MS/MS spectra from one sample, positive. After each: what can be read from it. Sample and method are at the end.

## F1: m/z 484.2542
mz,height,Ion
435.2096,100,
357.1699,89,C21H25O5+
375.1812,84,C21H27O6+
403.1781,81,C22H27O7+
417.1932,81,C23H29O7+
343.1545,70,
297.1487,63,
329.1748,59,
283.1328,58,
389.1980,57,C22H29O6+
385.1658,56,C22H25O6+
325.1436,55,
119.0860,54,C9H11+
315.1597,51,
407.2125,50,
329.1383,49,
107.0859,49,C8H11+
241.1238,48,C16H17O2+
121.1015,48,C9H13+
255.1390,46,C17H19O2+
435.1577,46,
311.1645,45,
227.1080,43,C15H15O2+
269.1184,43,
177.0914,42,C11H13O2+
449.2145,41,
173.0970,41,C12H13O+
375.1422,41,
339.1598,41,C21H23O4+
287.1288,40,
301.1439,40,
269.1539,39,
297.1123,39,
145.1017,39,C11H13+
161.0961,38,C11H13O+
229.1222,38,
Likely formula C24H34O9 ([M+NH4]+, ion C24H38NO9+). Estimated probability 0.97. RT 569 s.

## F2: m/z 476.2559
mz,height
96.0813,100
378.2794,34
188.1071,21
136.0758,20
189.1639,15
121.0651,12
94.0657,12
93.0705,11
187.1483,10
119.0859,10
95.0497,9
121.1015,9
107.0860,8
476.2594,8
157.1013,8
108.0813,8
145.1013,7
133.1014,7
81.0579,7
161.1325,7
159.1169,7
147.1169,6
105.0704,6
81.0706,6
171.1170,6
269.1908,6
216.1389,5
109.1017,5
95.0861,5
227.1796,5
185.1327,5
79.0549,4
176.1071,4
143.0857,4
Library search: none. Tentative formulas, best first: C26H39NO5P+, score 0.34. Losses from the precursor: H3PO4 to 378.2794. Small ions: 171.1170 C13H15+, 159.1169 C12H15+, 157.1013 C12H13+, 147.1169 C11H15+, 145.1013 C11H13+, 136.0758 C8H10NO+, 133.1014 C10H13+, 121.1015 C9H13+, 121.0651 C8H9O+, 119.0859 C9H11+, 109.1017 C8H13+, 108.0813 C7H10N+, 107.0860 C8H11+, 105.0704 C8H9+, 96.0813 C6H10N+, 95.0861 C7H11+, 95.0497 C6H7O+, 94.0657 C6H8N+, 93.0705 C7H9+, 81.0706 C6H9+. Commonly read as 136.0758 (tyrosine immonium), though other structures fit. RT 570 s.

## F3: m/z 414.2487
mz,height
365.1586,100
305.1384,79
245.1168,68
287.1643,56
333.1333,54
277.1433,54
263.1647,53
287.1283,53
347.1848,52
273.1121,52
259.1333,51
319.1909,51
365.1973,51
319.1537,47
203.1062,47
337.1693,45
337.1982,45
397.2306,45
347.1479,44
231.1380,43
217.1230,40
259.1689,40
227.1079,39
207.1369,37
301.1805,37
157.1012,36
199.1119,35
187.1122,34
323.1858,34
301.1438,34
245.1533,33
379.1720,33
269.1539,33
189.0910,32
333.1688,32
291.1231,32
Likely formula C21H32O7 ([M+NH4]+, ion C21H36NO7+). RT 571 s.

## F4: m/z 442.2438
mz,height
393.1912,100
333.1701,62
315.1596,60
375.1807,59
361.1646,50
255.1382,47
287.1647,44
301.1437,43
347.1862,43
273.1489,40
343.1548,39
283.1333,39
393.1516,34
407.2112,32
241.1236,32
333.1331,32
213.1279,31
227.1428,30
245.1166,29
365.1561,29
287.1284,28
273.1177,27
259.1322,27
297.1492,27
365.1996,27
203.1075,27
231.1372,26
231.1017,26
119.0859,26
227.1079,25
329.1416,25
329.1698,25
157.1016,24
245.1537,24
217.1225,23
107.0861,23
Likely formula C22H32O8 ([M+NH4]+, ion C22H36NO8+). RT 571 s.

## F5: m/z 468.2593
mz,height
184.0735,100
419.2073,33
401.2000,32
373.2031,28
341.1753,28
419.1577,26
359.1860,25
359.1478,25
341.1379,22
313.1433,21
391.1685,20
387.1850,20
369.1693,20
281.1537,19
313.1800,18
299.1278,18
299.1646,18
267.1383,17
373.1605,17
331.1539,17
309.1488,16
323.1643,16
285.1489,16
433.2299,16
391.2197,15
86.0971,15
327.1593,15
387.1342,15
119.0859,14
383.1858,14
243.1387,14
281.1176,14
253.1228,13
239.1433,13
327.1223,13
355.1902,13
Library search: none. No confident formula. Small ions: 119.0859 C9H11+, 86.0971 C5H12N+. RT 573 s.

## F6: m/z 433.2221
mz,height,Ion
433.2255,100,C24H33O7+ precursor
401.2006,77,
355.1910,68,C22H27O4+
341.1750,66,C21H25O4+
383.1857,63,C23H27O5+
253.1234,57,C17H17O2+
295.1695,54,C20H23O2+
107.0863,53,C8H11+
157.1012,53,C12H13+
323.1644,51,C21H23O3+
295.1331,50,
171.1169,49,C13H15+
119.0858,47,C9H11+
133.1014,47,C10H13+
281.1495,47,
281.1172,47,
313.1439,46,C19H21O4+
341.1379,46,
81.0705,45,C6H9+
95.0861,44,C7H11+
121.1015,44,C9H13+
159.0804,44,C11H11O+
135.0809,43,C9H11O+
177.0906,43,
299.1285,42,C18H19O4+
313.1768,42,
211.1126,41,C15H15O+
327.1594,41,C20H23O4+
209.1329,41,C16H17+
227.1059,41,
145.1011,41,C11H13+
105.0704,41,C8H9+
159.1170,39,C12H15+
173.0961,39,C12H13O+
239.1451,39,
267.1377,39,
Best ion formula, uncertain: C24H33O7+. Estimated probability 0.81. RT 574 s.

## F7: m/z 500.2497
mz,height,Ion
451.1935,100,
419.1671,67,
373.1654,65,C21H25O6+
391.1747,61,
359.1487,59,
341.1388,57,
331.1552,56,
313.1439,54,
299.1289,45,
119.0858,41,C9H11+
239.1081,41,C16H15O2+
433.1781,41,
177.0919,41,C11H13O2+
229.1225,41,C15H17O2+
253.1238,40,C17H17O2+
327.1233,39,
135.0804,38,C9H11O+
387.1392,38,
405.1869,38,
181.0870,37,C10H13O3+
377.1587,37,
193.0860,37,C11H13O3+
107.0862,37,C8H11+
109.0654,36,C7H9O+
109.1017,36,C8H13+
189.0908,36,C12H13O2+
167.0703,35,C9H11O3+
423.2071,35,
401.1522,35,
281.1170,34,
295.1338,34,
145.1014,34,C11H13+
271.1335,34,C17H19O3+
317.1382,34,
175.1115,34,C12H15O+
173.0959,34,C12H13O+
Likely formula C24H34O10 ([M+NH4]+, ion C24H38NO10+). Estimated probability 0.86. RT 576 s.

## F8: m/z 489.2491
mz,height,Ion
119.0858,100,C9H11+
107.0860,99,C8H11+
95.0497,87,C6H7O+
81.0704,86,C6H9+
173.0966,86,C12H13O+
135.0812,83,C9H11O+
109.0654,80,C7H9O+
157.1016,78,C12H13+
145.1015,75,C11H13+
133.1017,75,C10H13+
121.1016,73,C9H13+
147.0808,71,C10H11O+
83.0497,71,C5H7O+
93.0706,70,C7H9+
183.1173,67,C14H15+
187.1121,65,C13H15O+
137.0601,65,C8H9O2+
457.1787,64,
105.0704,64,C8H9+
267.1393,63,C18H19O2+
123.0809,62,C8H11O+
149.0965,62,C10H13O+
121.0652,62,C8H9O+
159.1173,62,C12H15+
95.0862,61,C7H11+
253.1231,59,C17H17O2+
203.1072,57,C13H15O2+
171.1173,56,C13H15+
137.0965,56,C9H13O+
131.0862,55,C10H11+
213.1280,55,C15H17O+
199.1119,55,C14H15O+
225.1284,55,C16H17O+
185.0966,55,C13H13O+
323.1638,55,
209.1329,54,C16H17+
Best ion formula, uncertain: C27H37O8+. Estimated probability 0.54. RT 576 s.

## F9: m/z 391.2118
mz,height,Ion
149.0235,100,C8H5O3+
313.1800,16,C20H25O3+
359.1857,16,C21H27O5+
299.1644,15,C19H23O3+
299.1279,15,
341.1750,13,C21H25O4+
239.1436,13,C17H19O+
119.0858,12,C9H11+
253.1227,12,
211.1125,12,C15H15O+
225.1276,11,C16H17O+
239.1073,11,
281.1537,11,
313.1435,11,
271.1331,11,C17H19O3+
271.1683,11,
253.1583,11,
197.1328,11,C15H17+
331.1539,11,
229.1228,10,C15H17O2+
285.1485,10,
211.1482,10,C16H19+
267.1382,10,
215.1072,10,C14H15O2+
257.1540,10,C17H21O2+
157.1012,10,C12H13+
331.1913,9,C20H27O4+
171.1167,9,C13H15+
243.1377,9,
167.0340,9,C8H7O4+
257.1175,8,C16H17O3+
359.1476,8,
173.0961,8,C12H13O+
285.1848,8,
327.1591,8,
373.2024,8,C22H29O5+
Likely formula C22H30O6 ([M+H]+, ion C22H31O6+). Estimated probability 0.84. RT 578 s.

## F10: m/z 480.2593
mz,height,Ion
431.2132,100,
353.1757,71,C22H25O4+
413.1942,62,
371.1864,60,C22H27O5+
385.2025,60,C23H29O5+
311.1650,51,
325.1806,50,
445.2223,49,C25H33O7+
463.2387,46,
403.2159,43,
95.0860,42,C7H11+
399.1810,41,C23H27O6+
293.1544,40,
339.1594,38,
119.0857,37,C9H11+
107.0859,36,C8H11+
367.1931,36,
325.1434,36,
357.1682,35,
297.1493,34,
109.0653,32,C7H9O+
381.1700,31,C23H25O5+
371.1478,31,
343.1592,30,
385.1575,30,
283.1696,30,C19H23O2+
105.0704,30,C8H9+
225.1279,30,C16H17O+
133.1014,29,C10H13+
81.0705,29,C6H9+
121.0651,29,C8H9O+
255.1393,29,C17H19O2+
251.1442,29,C18H19O+
121.1013,28,C9H13+
343.1915,28,C21H27O4+
227.1076,28,C15H15O2+
Likely formula C25H34O8 ([M+NH4]+, ion C25H38NO8+). Estimated probability 0.96. RT 580 s.

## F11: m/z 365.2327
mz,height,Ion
315.1962,100,C20H27O3+
287.2011,94,C19H27O2+
333.1701,93,
95.0861,83,C7H11+
273.1493,76,
159.1170,75,C12H15+
287.1649,74,C18H23O3+
255.1382,72,
227.1431,61,
171.1170,60,C13H15+
145.1014,59,C11H13+
185.1325,58,C14H17+
245.1541,58,C16H21O2+
213.1274,55,
315.1594,48,
81.0706,47,C6H9+
259.1334,47,
245.1162,45,
231.1375,45,
301.1440,43,
157.1013,43,C12H13+
133.1013,43,C10H13+
217.1226,42,C14H17O2+
109.1017,40,C8H13+
205.1229,40,C13H17O2+
121.1015,39,C9H13+
147.1172,39,C11H15+
203.1069,38,C13H15O2+
305.1758,37,C18H25O4+
107.0859,35,C8H11+
333.2069,35,C20H29O4+
259.1688,34,
199.1124,34,C14H15O+
185.0965,34,C13H13O+
173.1330,34,C13H17+
119.0859,33,C9H11+
Likely formula C21H32O5 ([M+H]+, ion C21H33O5+). Estimated probability 0.82. RT 585 s.

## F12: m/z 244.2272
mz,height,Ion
227.2007,100,C14H27O2+
244.2272,74,C14H30NO2+ precursor
95.0861,29,C7H11+
226.2166,28,C14H28NO+
109.1016,19,C8H13+
85.1019,19,C6H13+
83.0862,10,C6H11+
81.0705,9,C6H9+
183.1750,9,C12H23O+
123.1174,8,C9H15+
198.1360,6,
97.1019,4,C7H13+
[M+H]+ of C14H29NO2; a weak lead is N-lauroylethanolamine, CCCCCCCCCCCC(=O)NCCO or something close to it. Class: Organonitrogen compounds. Estimated probability 0.51. RT 590 s.
Chance of each structure for C14H29NO2 [M+H]+: N-lauroylethanolamine, CCCCCCCCCCCC(=O)NCCO, p=0.51; N-(3-hydroxypropyl)undecanamide, CCCCCCCCCCC(=O)NCCCO, p=0.11; 2-aminoethyl dodecanoate, CCCCCCCCCCCC(=O)OCCN, p=0.05; not listed, p=0.33

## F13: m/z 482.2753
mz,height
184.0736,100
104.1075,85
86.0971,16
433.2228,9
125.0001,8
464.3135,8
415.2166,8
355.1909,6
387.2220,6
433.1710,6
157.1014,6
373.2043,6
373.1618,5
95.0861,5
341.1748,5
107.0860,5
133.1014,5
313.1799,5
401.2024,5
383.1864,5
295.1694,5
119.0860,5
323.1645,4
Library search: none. No confident formula. Small ions: 157.1014 C12H13+, 104.1075 C5H14NO+, 86.0971 C5H12N+. Commonly read as 104.1075 (choline), though other structures fit. RT 594 s.

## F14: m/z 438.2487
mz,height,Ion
389.1991,100,
371.1862,78,C22H27O5+
311.1644,61,C20H23O3+
343.1908,54,C21H27O4+
357.1702,49,C21H25O5+
329.1754,48,C20H25O4+
269.1539,46,
403.2105,46,
421.2274,41,
389.1487,40,
297.1490,38,
361.2032,37,C21H29O5+
339.1598,35,C21H23O4+
283.1357,34,
329.1384,34,
361.1649,34,C20H25O6+
283.1670,34,
121.1014,32,C9H13+
119.0860,31,C9H11+
255.1390,30,
171.1170,30,C13H15+
255.1008,30,
311.1280,29,
347.1859,28,C20H27O5+
133.1015,28,C10H13+
241.1227,26,
187.1120,26,C13H15O+
301.1805,26,C19H25O3+
157.1014,24,C12H13+
325.1800,24,C21H25O3+
241.1586,24,
145.1014,24,C11H13+
229.1224,24,C15H17O2+
107.0860,23,C8H11+
183.1170,23,C14H15+
293.1536,23,
Likely formula C23H32O7 ([M+NH4]+, ion C23H36NO7+). Estimated probability 0.97. RT 594 s.

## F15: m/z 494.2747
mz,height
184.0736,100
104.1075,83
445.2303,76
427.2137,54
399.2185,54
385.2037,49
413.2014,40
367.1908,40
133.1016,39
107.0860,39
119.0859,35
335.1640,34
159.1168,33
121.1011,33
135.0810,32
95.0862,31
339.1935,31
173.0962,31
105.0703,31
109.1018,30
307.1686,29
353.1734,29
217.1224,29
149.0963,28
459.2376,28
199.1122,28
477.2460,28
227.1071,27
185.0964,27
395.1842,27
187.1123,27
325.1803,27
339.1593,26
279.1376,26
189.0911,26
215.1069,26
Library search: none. No confident formula. Small ions: 149.0963 C10H13O+, 135.0810 C9H11O+, 133.1016 C10H13+, 121.1011 C9H13+, 119.0859 C9H11+, 109.1018 C8H13+, 107.0860 C8H11+, 105.0703 C8H9+, 104.1075 C5H14NO+, 95.0862 C7H11+. Commonly read as 104.1075 (choline), though other structures fit. RT 598 s.

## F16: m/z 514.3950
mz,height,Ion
89.0603,100,C4H9O2+
133.0861,57,C6H13O3+
85.1018,18,C6H13+
177.1124,17,C8H17O4+
497.3678,9,
215.2007,8,C13H27O2+
371.2278,7,C16H35O9+
117.0913,6,C6H13O2+
259.2270,5,C15H31O3+
87.0447,5,C4H7O2+
[M+NH4]+ of C25H52O9; best candidate, uncertain: CCCCCCCCCOCCOCCOCCOCCOCCOCCOCCOCCO. Class: Organooxygen compounds. Estimated probability 0.65. RT 600 s.
Chance of each structure for C25H52O9 [M+NH4]+: CCCCCCCCCOCCOCCOCCOCCOCCOCCOCCOCCO, p=0.65; not listed, p=0.35

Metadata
Source given for the study: environmental samples
Instrument: Q Exactive
Preparation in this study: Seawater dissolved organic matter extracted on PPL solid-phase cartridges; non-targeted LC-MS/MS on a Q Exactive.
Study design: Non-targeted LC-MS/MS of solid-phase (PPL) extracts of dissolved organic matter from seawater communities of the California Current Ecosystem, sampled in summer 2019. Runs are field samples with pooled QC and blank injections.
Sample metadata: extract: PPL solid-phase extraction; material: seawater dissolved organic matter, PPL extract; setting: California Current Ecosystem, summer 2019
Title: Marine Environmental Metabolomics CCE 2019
